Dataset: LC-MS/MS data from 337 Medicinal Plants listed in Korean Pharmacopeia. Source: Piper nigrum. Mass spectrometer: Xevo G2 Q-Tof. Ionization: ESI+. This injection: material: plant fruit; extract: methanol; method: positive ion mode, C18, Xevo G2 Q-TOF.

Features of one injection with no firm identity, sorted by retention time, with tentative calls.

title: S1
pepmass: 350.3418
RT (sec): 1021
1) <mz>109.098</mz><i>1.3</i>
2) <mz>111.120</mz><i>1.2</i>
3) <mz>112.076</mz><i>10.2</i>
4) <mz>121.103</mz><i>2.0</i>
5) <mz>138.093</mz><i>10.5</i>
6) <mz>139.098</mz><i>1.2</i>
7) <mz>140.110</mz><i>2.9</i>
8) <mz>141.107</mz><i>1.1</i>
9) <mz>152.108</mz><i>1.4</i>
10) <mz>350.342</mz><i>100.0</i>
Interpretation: Probably FA 18:1 amide of piperidine, C23H43NO, as [M+H]+. This scan alone may not settle the call. (p = 0.79).
Assigned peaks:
  350.342 C23H44NO+ (precursor)
  152.108 C9H14NO+
  138.093 C8H12NO+
  121.103 C9H13+
  112.076 C6H10NO+

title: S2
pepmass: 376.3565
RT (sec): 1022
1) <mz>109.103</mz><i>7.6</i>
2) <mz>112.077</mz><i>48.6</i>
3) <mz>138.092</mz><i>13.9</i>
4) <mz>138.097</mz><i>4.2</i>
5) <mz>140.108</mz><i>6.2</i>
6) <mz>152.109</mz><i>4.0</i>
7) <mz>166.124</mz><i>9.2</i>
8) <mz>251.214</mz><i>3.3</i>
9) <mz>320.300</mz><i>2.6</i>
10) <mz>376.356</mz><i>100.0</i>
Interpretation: Formula candidates: C25H46NO+ (score 0.75, explains 64%). Top candidate: [M+H]+ of C25H45NO. Assuming C25H46NO+: assigned ions: 166.124 C10H16NO+, 152.109 C9H14NO+, 140.108 C8H14NO+, 138.092 C8H12NO+, 112.077 C6H10NO+, 109.103 C8H13+. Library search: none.

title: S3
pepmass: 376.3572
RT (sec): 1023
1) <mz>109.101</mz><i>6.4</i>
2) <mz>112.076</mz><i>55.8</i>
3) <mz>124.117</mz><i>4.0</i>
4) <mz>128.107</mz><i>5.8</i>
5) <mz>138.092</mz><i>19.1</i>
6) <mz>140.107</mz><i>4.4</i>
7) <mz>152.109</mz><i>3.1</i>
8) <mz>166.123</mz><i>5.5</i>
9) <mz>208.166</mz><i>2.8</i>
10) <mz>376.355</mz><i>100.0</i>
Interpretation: Formula candidates: C25H46NO+ (score 0.82, explains 68%). Top candidate: [M+H]+ of C25H45NO. Assuming C25H46NO+: main product ions: 166.123 C10H16NO+, 152.109 C9H14NO+, 140.107 C8H14NO+, 138.092 C8H12NO+, 128.107 C7H14NO+, 112.076 C6H10NO+, 109.101 C8H13+. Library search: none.

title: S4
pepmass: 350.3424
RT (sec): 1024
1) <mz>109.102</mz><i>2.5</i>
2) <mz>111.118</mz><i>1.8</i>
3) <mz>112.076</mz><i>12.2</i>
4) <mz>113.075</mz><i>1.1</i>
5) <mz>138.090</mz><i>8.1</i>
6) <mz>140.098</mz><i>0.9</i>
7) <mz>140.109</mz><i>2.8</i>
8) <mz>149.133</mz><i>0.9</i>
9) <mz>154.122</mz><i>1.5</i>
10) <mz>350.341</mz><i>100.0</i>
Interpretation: A weak lead: FA 18:1 amide of piperidine, C23H43NO, [M+H]+. (p = 0.61).
Assigned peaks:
  350.341 C23H44NO+ (precursor)
  149.133 C11H17+
  140.109 C8H14NO+
  112.076 C6H10NO+
  111.118 C8H15+
  109.102 C8H13+

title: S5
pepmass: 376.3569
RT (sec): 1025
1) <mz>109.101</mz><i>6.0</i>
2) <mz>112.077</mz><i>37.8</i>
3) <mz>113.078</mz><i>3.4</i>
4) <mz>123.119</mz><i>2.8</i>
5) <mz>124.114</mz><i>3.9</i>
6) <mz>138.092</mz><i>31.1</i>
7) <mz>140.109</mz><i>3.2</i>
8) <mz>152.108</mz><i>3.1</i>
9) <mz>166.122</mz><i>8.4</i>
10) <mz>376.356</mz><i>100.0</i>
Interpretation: Formula candidates: C25H46NO+ (score 0.76, explains 67%). Top candidate: [M+H]+ of C25H45NO. Assuming C25H46NO+: assigned ions: 152.108 C9H14NO+, 140.109 C8H14NO+, 138.092 C8H12NO+, 124.114 C8H14N+, 123.119 C9H15+, 112.077 C6H10NO+, 109.101 C8H13+. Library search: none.

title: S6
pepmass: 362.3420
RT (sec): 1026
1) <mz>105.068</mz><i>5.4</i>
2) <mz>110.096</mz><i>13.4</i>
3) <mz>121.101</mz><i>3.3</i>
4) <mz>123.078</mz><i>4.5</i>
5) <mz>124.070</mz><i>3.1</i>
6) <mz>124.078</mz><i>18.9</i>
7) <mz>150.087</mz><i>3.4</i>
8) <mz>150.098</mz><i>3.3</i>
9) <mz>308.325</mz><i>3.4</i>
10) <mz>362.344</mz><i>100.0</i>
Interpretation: Composition C24H44NO+; not identified further. This scan alone may not settle the call.

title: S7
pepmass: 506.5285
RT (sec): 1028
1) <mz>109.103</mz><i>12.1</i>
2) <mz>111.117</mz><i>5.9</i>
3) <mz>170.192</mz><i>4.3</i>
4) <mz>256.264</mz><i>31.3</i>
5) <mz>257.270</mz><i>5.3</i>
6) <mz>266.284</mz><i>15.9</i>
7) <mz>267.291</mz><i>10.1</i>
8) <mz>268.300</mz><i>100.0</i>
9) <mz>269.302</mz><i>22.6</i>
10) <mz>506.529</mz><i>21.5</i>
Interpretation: Tentatively N-[(Z)-octadec-9-enyl]hexadecanamide, CCCCCCCCC=CCCCCCCCCNC(=O)CCCCCCCCCCCCCCC or a related isomer (C34H67NO, [M+H]+). Class: Fatty Acyls. (p = 0.60).
Assigned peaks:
  506.529 C34H68NO+ (precursor)
  268.300 C18H38N+
  266.284 C18H36N+
  256.264 C16H34NO+
  170.192 C11H24N+
  111.117 C8H15+
  109.103 C8H13+
Candidates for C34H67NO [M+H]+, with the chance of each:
  N-[(Z)-octadec-9-enyl]hexadecanamide, CCCCCCCCC=CCCCCCCCCNC(=O)CCCCCCCCCCCCCCC, p=60%
  not listed, p=40%

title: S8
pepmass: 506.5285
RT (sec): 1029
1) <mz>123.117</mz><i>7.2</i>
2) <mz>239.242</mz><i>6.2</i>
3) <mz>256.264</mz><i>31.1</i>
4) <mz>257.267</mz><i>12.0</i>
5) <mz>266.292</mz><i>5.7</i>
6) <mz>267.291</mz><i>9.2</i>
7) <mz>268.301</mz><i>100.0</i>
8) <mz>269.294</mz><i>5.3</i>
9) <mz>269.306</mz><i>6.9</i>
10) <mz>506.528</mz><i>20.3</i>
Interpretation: Tentatively N-[(Z)-octadec-9-enyl]hexadecanamide, CCCCCCCCC=CCCCCCCCCNC(=O)CCCCCCCCCCCCCCC or a related isomer (C34H67NO, [M+H]+). Class: Fatty Acyls. (p = 0.60).
Assigned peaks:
  506.528 C34H68NO+ (precursor)
  268.301 C18H38N+
  256.264 C16H34NO+
  123.117 C9H15+
Candidates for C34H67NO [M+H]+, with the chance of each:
  N-[(Z)-octadec-9-enyl]hexadecanamide, CCCCCCCCC=CCCCCCCCCNC(=O)CCCCCCCCCCCCCCC, p=60%
  not listed, p=40%

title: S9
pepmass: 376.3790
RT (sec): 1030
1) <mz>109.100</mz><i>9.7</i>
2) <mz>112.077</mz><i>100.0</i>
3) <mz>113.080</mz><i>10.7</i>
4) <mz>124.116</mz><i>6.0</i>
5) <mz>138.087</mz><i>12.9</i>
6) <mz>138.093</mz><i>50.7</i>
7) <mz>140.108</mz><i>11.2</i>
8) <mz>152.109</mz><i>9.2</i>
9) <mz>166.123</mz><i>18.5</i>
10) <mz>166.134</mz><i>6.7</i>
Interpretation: Fragments with one fitting formula: 152.109 C9H14NO+. No confident formula. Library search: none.

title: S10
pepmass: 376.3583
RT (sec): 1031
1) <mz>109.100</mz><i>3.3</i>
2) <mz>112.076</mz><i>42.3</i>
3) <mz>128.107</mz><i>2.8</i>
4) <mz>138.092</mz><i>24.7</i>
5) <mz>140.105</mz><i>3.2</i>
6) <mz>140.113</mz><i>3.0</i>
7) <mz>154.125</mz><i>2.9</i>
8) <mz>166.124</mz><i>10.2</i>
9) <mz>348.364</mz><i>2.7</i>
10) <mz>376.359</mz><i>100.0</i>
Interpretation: A weak lead: FA 20:2 amide of piperidine, C25H45NO, [M+H]+. (p = 0.61).
Assigned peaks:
  376.359 C25H46NO+ (precursor)
  348.364 C24H46N+ (CO lost)
  166.124 C10H16NO+
  154.125 C9H16NO+
  138.092 C8H12NO+
  128.107 C7H14NO+
  112.076 C6H10NO+

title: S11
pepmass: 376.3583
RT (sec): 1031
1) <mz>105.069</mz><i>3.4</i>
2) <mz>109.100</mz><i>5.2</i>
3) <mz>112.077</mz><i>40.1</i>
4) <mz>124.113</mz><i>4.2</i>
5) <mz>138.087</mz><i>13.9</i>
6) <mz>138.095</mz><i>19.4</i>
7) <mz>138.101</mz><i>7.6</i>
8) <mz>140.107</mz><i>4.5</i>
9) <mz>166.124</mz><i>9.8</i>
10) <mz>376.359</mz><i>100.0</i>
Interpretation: A weak lead: FA 20:2 amide of piperidine, C25H45NO, [M+H]+. This scan alone may not settle the call. (p = 0.59).
Assigned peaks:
  376.359 C25H46NO+ (precursor)
  166.124 C10H16NO+
  140.107 C8H14NO+
  124.113 C8H14N+
  112.077 C6H10NO+

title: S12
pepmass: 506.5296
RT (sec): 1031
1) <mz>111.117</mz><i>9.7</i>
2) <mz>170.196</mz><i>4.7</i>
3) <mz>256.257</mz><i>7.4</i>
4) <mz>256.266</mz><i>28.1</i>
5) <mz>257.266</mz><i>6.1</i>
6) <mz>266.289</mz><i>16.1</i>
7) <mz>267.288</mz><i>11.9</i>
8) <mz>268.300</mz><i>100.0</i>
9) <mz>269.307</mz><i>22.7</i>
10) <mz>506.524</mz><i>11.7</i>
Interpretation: Tentatively N-[(Z)-octadec-9-enyl]hexadecanamide, CCCCCCCCC=CCCCCCCCCNC(=O)CCCCCCCCCCCCCCC or a related isomer (C34H67NO, [M+H]+). Class: Fatty Acyls. (p = 0.60).
Assigned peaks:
  268.300 C18H38N+
  256.266 C16H34NO+
  111.117 C8H15+
Candidates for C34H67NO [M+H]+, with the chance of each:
  N-[(Z)-octadec-9-enyl]hexadecanamide, CCCCCCCCC=CCCCCCCCCNC(=O)CCCCCCCCCCCCCCC, p=60%
  not listed, p=40%

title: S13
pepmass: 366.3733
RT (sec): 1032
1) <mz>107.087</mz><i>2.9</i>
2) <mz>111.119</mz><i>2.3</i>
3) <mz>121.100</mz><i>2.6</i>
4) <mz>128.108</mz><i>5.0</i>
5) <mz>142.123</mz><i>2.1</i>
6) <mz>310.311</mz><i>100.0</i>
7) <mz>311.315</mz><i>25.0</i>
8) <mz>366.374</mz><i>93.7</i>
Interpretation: A weak lead: FA 22:1 amide of ethylamine, C24H47NO, [M+H]+. (p = 0.60).
Assigned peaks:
  366.374 C24H48NO+ (precursor)
  310.311 C20H40NO+ (C4H8 lost)
  128.108 C7H14NO+

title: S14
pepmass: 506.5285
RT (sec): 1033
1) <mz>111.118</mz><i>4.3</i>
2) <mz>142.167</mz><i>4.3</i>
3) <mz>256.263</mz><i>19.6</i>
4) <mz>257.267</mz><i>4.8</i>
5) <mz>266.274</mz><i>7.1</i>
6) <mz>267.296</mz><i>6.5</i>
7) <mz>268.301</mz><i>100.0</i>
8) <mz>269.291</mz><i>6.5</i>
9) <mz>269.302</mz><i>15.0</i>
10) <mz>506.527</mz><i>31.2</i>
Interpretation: Formula candidates: C34H68NO+ (score 0.37, explains 36%). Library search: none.

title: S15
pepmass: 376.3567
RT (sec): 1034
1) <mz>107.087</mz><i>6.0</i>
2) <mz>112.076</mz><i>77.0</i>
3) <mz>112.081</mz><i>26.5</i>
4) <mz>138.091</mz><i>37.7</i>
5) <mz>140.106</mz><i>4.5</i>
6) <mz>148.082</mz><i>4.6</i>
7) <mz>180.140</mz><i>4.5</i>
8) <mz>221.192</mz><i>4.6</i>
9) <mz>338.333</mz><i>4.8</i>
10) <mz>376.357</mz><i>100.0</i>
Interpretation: A weak lead: FA 20:2 amide of piperidine, C25H45NO, [M+H]+. This scan alone may not settle the call. (p = 0.59).
Assigned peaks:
  376.357 C25H46NO+ (precursor)
  221.192 C15H25O+
  180.140 C11H18NO+
  112.076 C6H10NO+
  107.087 C8H11+

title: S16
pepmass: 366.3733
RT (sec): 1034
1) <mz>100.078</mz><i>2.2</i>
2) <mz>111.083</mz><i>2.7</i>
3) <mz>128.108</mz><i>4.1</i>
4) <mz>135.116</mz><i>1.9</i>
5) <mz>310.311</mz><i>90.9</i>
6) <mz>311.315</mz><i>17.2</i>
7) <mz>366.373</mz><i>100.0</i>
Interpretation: A weak lead: FA 22:1 amide of ethylamine, C24H47NO, [M+H]+. (p = 0.60).
Assigned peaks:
  366.373 C24H48NO+ (precursor)
  310.311 C20H40NO+ (C4H8 lost)
  128.108 C7H14NO+

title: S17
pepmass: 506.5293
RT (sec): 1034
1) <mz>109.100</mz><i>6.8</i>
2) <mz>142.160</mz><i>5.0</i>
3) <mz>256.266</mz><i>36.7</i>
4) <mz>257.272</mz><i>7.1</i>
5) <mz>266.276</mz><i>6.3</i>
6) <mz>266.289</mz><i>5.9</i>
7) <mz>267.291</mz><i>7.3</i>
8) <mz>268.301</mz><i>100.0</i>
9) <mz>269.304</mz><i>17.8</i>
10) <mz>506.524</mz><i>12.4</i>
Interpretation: Tentatively N-[(Z)-octadec-9-enyl]hexadecanamide, CCCCCCCCC=CCCCCCCCCNC(=O)CCCCCCCCCCCCCCC or a related isomer (C34H67NO, [M+H]+). Class: Fatty Acyls. (p = 0.60).
Assigned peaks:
  268.301 C18H38N+
  256.266 C16H34NO+
  142.160 C9H20N+
  109.100 C8H13+
Candidates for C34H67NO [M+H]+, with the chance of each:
  N-[(Z)-octadec-9-enyl]hexadecanamide, CCCCCCCCC=CCCCCCCCCNC(=O)CCCCCCCCCCCCCCC, p=60%
  not listed, p=40%

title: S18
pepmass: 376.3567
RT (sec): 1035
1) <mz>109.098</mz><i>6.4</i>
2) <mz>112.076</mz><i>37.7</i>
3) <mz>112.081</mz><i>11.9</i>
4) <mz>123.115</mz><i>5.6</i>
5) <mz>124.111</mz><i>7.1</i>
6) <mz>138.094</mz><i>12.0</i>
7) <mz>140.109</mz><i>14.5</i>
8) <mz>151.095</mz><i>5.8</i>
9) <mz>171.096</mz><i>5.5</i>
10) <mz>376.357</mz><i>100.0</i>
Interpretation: Best ion formula, uncertain: C25H46NO+.

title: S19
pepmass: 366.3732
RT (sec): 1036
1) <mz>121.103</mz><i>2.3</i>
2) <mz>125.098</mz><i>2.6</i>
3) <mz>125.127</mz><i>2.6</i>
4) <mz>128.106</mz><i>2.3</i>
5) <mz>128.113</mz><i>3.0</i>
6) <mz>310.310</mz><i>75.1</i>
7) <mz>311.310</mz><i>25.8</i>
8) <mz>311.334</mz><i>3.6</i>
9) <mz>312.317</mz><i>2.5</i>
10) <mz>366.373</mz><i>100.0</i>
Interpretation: A weak lead: FA 22:1 amide of ethylamine, C24H47NO, [M+H]+. (p = 0.59).
Assigned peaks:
  366.373 C24H48NO+ (precursor)
  311.334 C21H43O+ (C3H5N lost)
  310.310 C20H40NO+ (C4H8 lost)

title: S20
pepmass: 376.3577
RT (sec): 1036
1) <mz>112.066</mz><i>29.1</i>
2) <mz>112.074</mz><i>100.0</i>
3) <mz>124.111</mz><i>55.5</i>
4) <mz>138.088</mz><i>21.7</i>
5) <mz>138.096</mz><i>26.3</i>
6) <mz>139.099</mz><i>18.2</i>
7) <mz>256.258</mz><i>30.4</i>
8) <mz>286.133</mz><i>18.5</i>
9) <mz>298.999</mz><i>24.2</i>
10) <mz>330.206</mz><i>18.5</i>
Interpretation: No confident formula. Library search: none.

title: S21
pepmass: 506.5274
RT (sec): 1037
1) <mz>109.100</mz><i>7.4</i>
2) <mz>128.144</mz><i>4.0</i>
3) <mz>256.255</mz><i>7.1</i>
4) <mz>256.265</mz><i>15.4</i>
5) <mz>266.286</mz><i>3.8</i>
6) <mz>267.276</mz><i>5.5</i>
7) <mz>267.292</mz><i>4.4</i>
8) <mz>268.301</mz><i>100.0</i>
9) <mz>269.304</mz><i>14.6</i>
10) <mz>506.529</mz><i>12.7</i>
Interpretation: Tentatively N-[(Z)-octadec-9-enyl]hexadecanamide, CCCCCCCCC=CCCCCCCCCNC(=O)CCCCCCCCCCCCCCC or a related isomer (C34H67NO, [M+H]+). Class: Fatty Acyls. (p = 0.59).
Assigned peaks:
  506.529 C34H68NO+ (precursor)
  268.301 C18H38N+
  256.265 C16H34NO+
  109.100 C8H13+
Candidates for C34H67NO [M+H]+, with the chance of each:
  N-[(Z)-octadec-9-enyl]hexadecanamide, CCCCCCCCC=CCCCCCCCCNC(=O)CCCCCCCCCCCCCCC, p=59%
  not listed, p=41%

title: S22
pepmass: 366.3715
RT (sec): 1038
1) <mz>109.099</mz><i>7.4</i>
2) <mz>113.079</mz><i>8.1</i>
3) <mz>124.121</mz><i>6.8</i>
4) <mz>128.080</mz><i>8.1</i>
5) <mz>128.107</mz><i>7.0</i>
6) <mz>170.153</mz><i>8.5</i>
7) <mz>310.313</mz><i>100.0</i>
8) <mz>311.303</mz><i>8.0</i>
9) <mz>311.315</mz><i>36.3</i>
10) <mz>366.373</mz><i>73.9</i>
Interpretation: A weak lead: FA 22:1 amide of ethylamine, C24H47NO, [M+H]+. This scan alone may not settle the call. (p = 0.56).
Assigned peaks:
  366.373 C24H48NO+ (precursor)
  310.313 C20H40NO+ (C4H8 lost)
  128.107 C7H14NO+

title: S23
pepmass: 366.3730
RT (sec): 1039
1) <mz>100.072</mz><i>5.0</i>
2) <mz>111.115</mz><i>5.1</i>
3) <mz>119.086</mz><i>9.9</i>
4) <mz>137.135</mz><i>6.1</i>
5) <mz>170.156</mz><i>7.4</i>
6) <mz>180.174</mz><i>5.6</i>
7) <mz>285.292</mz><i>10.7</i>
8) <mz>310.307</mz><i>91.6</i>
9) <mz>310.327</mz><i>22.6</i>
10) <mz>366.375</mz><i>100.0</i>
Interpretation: Composition C24H48NO+; not identified further. This scan alone may not settle the call.

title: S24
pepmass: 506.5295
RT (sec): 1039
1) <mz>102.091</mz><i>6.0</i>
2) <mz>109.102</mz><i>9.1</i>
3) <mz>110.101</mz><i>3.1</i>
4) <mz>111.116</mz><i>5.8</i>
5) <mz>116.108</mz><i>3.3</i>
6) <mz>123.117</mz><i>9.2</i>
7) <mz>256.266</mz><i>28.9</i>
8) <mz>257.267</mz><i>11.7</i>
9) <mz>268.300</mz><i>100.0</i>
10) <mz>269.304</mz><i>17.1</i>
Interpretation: Tentatively N-[(Z)-octadec-9-enyl]hexadecanamide, CCCCCCCCC=CCCCCCCCCNC(=O)CCCCCCCCCCCCCCC or a related isomer (C34H67NO, [M+H]+). Class: Fatty Acyls. (p = 0.59).
Assigned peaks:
  268.300 C18H38N+
  256.266 C16H34NO+
  123.117 C9H15+
  111.116 C8H15+
  109.102 C8H13+
  102.091 C5H12NO+
Candidates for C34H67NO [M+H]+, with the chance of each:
  N-[(Z)-octadec-9-enyl]hexadecanamide, CCCCCCCCC=CCCCCCCCCNC(=O)CCCCCCCCCCCCCCC, p=59%
  not listed, p=41%

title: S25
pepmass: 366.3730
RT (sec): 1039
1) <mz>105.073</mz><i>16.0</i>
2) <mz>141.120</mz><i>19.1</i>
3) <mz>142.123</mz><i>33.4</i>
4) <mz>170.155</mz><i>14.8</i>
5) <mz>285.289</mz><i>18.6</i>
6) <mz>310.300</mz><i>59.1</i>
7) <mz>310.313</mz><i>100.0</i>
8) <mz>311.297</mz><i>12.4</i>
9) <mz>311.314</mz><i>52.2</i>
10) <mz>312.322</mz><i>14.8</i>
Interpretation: Neutral losses: C4H8 to 310.313. No confident formula. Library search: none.

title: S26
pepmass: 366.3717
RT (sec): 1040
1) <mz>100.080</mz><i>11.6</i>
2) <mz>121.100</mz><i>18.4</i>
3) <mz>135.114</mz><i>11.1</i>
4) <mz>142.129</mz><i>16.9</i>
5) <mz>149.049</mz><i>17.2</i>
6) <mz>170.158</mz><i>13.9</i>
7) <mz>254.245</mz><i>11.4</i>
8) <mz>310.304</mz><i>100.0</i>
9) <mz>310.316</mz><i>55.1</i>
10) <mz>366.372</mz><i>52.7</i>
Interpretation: Composition C24H48NO+; not identified further. This scan alone may not settle the call. Much of the strong signal is not assigned to this ion.

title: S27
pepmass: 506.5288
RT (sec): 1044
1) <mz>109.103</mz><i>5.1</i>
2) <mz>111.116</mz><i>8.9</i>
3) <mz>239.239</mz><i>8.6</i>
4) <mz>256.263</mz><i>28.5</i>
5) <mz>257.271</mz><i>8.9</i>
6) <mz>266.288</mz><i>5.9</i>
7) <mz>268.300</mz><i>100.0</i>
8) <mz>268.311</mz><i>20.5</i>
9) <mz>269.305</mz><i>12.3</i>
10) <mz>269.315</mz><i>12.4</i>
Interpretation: Tentatively N-[(Z)-octadec-9-enyl]hexadecanamide, CCCCCCCCC=CCCCCCCCCNC(=O)CCCCCCCCCCCCCCC or a related isomer (C34H67NO, [M+H]+). This scan alone may not settle the call. (p = 0.58).
Assigned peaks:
  268.300 C18H38N+
  266.288 C18H36N+
  256.263 C16H34NO+
  239.239 C16H31O+
  109.103 C8H13+
Candidates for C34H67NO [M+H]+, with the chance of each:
  N-[(Z)-octadec-9-enyl]hexadecanamide, CCCCCCCCC=CCCCCCCCCNC(=O)CCCCCCCCCCCCCCC, p=58%
  not listed, p=42%

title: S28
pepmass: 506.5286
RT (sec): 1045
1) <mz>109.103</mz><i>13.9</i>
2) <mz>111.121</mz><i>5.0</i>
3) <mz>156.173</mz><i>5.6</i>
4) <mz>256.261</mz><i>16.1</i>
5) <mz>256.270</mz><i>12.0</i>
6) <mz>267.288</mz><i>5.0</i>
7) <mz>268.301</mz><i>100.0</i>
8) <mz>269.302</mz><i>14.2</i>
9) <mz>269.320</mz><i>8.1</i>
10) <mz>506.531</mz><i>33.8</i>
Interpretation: Tentatively N-[(Z)-octadec-9-enyl]hexadecanamide, CCCCCCCCC=CCCCCCCCCNC(=O)CCCCCCCCCCCCCCC or a related isomer (C34H67NO, [M+H]+). (p = 0.56).
Assigned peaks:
  506.531 C34H68NO+ (precursor)
  269.320 C19H41+
  268.301 C18H38N+
  109.103 C8H13+
Candidates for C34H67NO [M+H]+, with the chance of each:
  N-[(Z)-octadec-9-enyl]hexadecanamide, CCCCCCCCC=CCCCCCCCCNC(=O)CCCCCCCCCCCCCCC, p=56%
  not listed, p=44%

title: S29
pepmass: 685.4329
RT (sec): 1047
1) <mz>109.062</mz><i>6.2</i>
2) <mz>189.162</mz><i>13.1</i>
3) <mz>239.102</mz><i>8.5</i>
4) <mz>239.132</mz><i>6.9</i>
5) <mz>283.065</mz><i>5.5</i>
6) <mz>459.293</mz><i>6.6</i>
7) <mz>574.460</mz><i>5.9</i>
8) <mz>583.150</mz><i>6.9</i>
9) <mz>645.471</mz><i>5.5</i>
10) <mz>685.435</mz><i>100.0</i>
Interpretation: Best ion formula, uncertain: C42H63NaO4P+. Another ion of the same compound would help confirm this.

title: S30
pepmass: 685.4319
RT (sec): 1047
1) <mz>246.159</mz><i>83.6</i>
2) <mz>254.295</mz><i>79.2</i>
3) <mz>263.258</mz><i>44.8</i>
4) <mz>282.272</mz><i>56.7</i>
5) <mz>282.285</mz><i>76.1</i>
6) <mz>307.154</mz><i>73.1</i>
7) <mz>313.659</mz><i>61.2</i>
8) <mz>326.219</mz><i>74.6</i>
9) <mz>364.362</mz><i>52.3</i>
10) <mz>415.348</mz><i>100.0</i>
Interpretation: Best ion formula, uncertain: C42H63NaO4P+. Another ion of the same compound would help confirm this.
